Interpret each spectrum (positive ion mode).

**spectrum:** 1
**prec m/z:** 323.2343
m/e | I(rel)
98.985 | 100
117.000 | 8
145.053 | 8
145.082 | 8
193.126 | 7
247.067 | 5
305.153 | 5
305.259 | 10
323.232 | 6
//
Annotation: Tentatively Bis(2-ethylhexyl) phosphate, CCCCC(CC)COP(=O)(O)OCC(CC)CCCC (C16H35O4P, [M+H]+). Class: Organic phosphoric acids and derivatives. Estimated probability 0.61. RT = 6.7 min.
Fragment ions: 323.232 = C16H36O4P+ precursor; 98.985 = H4O4P+
Chance of each structure for C16H35O4P [M+H]+: Bis(2-ethylhexyl) phosphate, CCCCC(CC)COP(=O)(O)OCC(CC)CCCC 61%; something else 39%

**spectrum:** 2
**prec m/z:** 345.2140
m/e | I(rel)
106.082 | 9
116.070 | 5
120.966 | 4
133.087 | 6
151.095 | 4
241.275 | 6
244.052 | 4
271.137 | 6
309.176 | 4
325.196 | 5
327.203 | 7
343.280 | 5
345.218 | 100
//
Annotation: Ion formula probably C16H35NaO4P+. This ion alone may not settle the call. RT = 6.7 min

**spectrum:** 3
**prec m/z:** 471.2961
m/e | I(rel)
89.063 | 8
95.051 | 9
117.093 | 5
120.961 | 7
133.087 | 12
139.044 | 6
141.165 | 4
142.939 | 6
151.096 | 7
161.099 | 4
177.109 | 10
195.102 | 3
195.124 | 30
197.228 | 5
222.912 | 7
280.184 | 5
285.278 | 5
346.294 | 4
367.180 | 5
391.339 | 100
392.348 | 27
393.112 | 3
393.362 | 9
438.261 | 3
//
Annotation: Ion formula probably C22H47O8S+. A better scan would help confirm this. RT = 6.7 min

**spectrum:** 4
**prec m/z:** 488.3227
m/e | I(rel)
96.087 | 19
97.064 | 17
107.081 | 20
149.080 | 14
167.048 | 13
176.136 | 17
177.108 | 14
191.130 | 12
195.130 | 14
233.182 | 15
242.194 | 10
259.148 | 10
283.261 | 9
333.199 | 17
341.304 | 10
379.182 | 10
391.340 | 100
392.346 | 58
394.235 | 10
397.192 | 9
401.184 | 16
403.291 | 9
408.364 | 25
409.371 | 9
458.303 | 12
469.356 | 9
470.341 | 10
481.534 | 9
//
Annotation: Ion formula probably C22H50NO8S+. A better scan would help confirm this. RT = 6.7 min

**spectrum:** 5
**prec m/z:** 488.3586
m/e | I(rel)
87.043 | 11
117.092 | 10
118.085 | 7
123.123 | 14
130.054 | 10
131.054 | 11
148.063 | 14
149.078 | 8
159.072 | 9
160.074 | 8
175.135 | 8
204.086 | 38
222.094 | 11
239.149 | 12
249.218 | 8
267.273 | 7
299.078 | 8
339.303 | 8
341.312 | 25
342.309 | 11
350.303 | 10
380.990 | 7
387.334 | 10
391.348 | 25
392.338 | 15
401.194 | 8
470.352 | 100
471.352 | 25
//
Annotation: Ion formula probably C26H50NO7+. Estimated probability 0.59. RT = 6.8 min.
Fragment ions: 470.352 = C26H48NO6+ (H2O lost); 392.338 = C21H46NO5+ (C5H4O2 lost); 391.348 = C25H45NO2+•; 339.303 = C25H39+; 239.149 = C10H23O6+; 204.086 = C8H14NO5+; 117.092 = C6H13O2+

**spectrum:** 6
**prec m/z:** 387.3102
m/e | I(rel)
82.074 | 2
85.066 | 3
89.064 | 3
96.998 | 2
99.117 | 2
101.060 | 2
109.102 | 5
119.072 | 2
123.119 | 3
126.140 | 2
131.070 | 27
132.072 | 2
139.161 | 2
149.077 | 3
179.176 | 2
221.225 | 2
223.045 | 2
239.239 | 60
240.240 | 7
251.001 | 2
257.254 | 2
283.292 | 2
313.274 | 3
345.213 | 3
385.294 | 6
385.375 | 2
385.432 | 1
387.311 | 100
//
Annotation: Ion formula probably C22H43O5+. Estimated probability 0.78. RT = 6.8 min.
Fragment ions: 387.311 = C22H43O5+ precursor; 313.274 = C19H37O3+ (C3H6O2 lost); 239.239 = C16H31O+; 131.070 = C6H11O3+; 109.102 = C8H13+; 85.066 = C5H9O+

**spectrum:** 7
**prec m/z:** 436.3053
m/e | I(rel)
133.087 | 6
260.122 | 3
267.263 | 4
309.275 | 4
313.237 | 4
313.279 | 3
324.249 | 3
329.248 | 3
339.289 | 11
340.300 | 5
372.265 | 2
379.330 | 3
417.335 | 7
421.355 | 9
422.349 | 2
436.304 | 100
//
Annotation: Likely Glu-C18:0, CCCCCCCCCCCCCCCCCC(=O)NC(CCC(=O)O)C(=O)O or a close isomer (C23H43NO5, [M+Na]+). Class: Carboxylic acids and derivatives. This ion alone may not settle the call. Estimated probability 0.84. RT = 7.0 min.
Fragment ions: 436.304 = C23H43NNaO5+ precursor; 340.300 = C22H39NNa+ (CH4O5 lost); 329.248 = C22H33O2+; 324.249 = C17H35NNaO3+; 313.279 = C22H35N+•; 309.275 = C18H38NaO2+

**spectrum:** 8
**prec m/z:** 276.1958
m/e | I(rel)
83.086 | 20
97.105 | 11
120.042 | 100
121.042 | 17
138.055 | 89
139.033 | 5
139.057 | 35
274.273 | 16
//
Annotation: Ion formula C17H26NO2+; adduct and structure open. Some main peaks are unassigned, so the spectrum may be mixed. RT = 7.1 min

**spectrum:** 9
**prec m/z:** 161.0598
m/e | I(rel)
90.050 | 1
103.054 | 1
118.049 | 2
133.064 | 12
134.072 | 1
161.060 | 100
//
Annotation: Ion formula C10H9O2+; adduct and structure open. A better scan would help confirm this. RT = 7.2 min

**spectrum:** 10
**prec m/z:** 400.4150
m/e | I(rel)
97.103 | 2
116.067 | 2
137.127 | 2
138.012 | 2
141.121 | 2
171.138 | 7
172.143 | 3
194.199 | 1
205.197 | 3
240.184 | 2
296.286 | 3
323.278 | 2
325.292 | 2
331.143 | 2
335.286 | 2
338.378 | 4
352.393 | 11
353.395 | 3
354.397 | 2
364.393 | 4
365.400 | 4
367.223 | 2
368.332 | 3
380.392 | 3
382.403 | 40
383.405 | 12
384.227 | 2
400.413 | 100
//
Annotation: Ion formula probably C25H54NO2+. Estimated probability 0.83. RT = 7.3 min.
Fragment ions: 400.413 = C25H54NO2+ precursor; 382.403 = C25H52NO+ (H2O lost); 364.393 = C25H50N+ (2 H2O lost); 352.393 = C24H50N+ (CH4O2 lost); 338.378 = C23H48N+ (C2H6O2 lost); 171.138 = C10H19O2+

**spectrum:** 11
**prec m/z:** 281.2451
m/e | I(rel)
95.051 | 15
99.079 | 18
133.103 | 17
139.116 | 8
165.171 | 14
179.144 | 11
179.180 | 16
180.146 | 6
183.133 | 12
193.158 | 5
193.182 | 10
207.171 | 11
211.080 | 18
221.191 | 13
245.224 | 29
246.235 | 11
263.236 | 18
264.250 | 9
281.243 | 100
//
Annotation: Precursor loses H2O to 263.236, 2 H2O to 245.224. RT = 7.4 min

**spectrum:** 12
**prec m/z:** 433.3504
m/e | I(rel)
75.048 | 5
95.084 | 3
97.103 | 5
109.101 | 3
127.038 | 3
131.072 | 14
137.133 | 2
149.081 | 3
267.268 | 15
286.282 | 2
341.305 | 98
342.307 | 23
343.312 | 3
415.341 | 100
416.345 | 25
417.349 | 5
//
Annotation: Tentatively 3-(2,3-Dihydroxypropoxy)-2-hydroxypropyl stearate, CCCCCCCCCCCCCCCCCC(=O)OCC(O)COCC(O)CO or a related isomer (C24H48O6, [M+H]+). Class: Glycerolipids. Estimated probability 0.52. RT = 7.4 min.
Fragment ions: 415.341 = C24H47O5+ (H2O lost); 341.305 = C21H41O3+ (C3H8O3 lost); 267.268 = C18H35O+
Chance of each structure for C24H48O6 [M+H]+: 3-(2,3-Dihydroxypropoxy)-2-hydroxypropyl stearate, CCCCCCCCCCCCCCCCCC(=O)OCC(O)COCC(O)CO 34%; CC(C)CCCCCCCCCCCCCCC(=O)OCC(O)COCC(O)CO 11%; [2-(2,3-dihydroxypropoxy)-3-hydroxypropyl] octadecanoate, CCCCCCCCCCCCCCCCCC(=O)OCC(CO)OCC(O)CO 3%; something else 52%

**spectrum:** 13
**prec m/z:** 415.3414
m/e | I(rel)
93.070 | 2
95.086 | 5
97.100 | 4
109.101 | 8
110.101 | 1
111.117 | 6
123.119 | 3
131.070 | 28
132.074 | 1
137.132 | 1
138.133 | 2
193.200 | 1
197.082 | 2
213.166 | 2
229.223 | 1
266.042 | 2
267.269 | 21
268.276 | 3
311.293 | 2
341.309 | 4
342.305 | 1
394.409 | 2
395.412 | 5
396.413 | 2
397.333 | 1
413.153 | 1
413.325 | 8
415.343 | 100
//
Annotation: Ion formula probably C24H47O5+. Estimated probability 0.84. RT = 7.4 min.
Fragment ions: 415.343 = C24H47O5+ precursor; 397.333 = C24H45O4+ (H2O lost); 311.293 = C20H39O2+; 267.269 = C18H35O+; 213.166 = C16H21+; 137.132 = C10H17+; 131.070 = C6H11O3+; 111.117 = C8H15+; 109.101 = C8H13+; 95.086 = C7H11+; 93.070 = C7H9+

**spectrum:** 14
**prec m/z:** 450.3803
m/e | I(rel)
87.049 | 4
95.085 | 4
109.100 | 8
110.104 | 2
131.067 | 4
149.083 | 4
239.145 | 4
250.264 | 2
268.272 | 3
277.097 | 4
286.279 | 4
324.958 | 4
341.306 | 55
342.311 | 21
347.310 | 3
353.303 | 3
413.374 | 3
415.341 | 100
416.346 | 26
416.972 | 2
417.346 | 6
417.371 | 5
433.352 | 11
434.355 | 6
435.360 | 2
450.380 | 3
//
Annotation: Tentatively 3-(2,3-Dihydroxypropoxy)-2-hydroxypropyl stearate, CCCCCCCCCCCCCCCCCC(=O)OCC(O)COCC(O)CO or a related isomer (C24H48O6, [M+NH4]+). Class: Glycerolipids. Estimated probability 0.59. RT = 7.4 min.
Fragment ions: 450.380 = C24H52NO6+ precursor; 433.352 = C24H49O6+ (NH3 lost); 415.341 = C24H47O5+ (H2O + NH3 lost); 341.306 = C21H41O3+; 109.100 = C8H13+
Chance of each structure for C24H48O6 [M+NH4]+: 3-(2,3-Dihydroxypropoxy)-2-hydroxypropyl stearate, CCCCCCCCCCCCCCCCCC(=O)OCC(O)COCC(O)CO 59%; CC(C)CCCCCCCCCCCCCCC(=O)OCC(O)COCC(O)CO 9%; CCCCCCCCCCCCCCCCCC(=O)OC(CO)COCC(O)CO 4%; [2-(2,3-dihydroxypropoxy)-3-hydroxypropyl] octadecanoate, CCCCCCCCCCCCCCCCCC(=O)OCC(CO)OCC(O)CO 4%; something else 24%

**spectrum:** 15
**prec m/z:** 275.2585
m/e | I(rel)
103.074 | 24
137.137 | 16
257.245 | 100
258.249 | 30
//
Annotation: Ion formula probably C16H35O3+. A better scan would help confirm this. RT = 7.5 min

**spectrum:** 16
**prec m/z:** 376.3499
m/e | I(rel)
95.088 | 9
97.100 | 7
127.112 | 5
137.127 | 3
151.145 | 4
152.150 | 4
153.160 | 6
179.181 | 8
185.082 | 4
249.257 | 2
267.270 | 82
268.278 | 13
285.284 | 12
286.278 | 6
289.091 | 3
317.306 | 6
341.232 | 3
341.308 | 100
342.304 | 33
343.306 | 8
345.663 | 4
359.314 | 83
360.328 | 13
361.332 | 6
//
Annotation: Likely formula C22H46O4 ([M+H]+, ion C22H47O4+). The selected precursor is its M+1 isotope peak. Estimated probability 0.78. RT = 7.7 min

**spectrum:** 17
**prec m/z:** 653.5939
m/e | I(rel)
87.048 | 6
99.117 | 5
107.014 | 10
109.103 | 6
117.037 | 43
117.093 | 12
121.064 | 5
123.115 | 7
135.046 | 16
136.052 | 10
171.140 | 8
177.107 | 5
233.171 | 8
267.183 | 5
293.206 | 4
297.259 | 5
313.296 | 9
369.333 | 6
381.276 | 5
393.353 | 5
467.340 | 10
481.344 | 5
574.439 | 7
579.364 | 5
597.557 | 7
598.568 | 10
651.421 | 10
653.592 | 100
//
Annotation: Low-mass fragments fit 99.117 C7H15+. RT = 7.7 min

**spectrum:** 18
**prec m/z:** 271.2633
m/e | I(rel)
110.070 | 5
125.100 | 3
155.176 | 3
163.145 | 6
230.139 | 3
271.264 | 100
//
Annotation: Ion formula probably C17H35O2+. RT = 7.8 min

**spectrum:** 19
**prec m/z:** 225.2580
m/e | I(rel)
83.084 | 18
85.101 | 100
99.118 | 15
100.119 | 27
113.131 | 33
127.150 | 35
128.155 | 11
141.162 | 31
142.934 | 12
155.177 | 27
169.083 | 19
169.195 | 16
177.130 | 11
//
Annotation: Ion formula C16H33+; adduct and structure open. A better scan would help confirm this. Some main peaks are unassigned, so the spectrum may be mixed. RT = 7.9 min

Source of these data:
Organism: Homo sapiens
Instrument: maXis
Preparation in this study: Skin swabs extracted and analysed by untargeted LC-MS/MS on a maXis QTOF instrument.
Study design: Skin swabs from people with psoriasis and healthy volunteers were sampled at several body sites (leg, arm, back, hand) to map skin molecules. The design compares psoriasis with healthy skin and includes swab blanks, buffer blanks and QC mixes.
Clinical group: psoriasis
Material: skin swab
Data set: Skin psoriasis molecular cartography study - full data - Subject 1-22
Keywords: Skin, Psoriasis
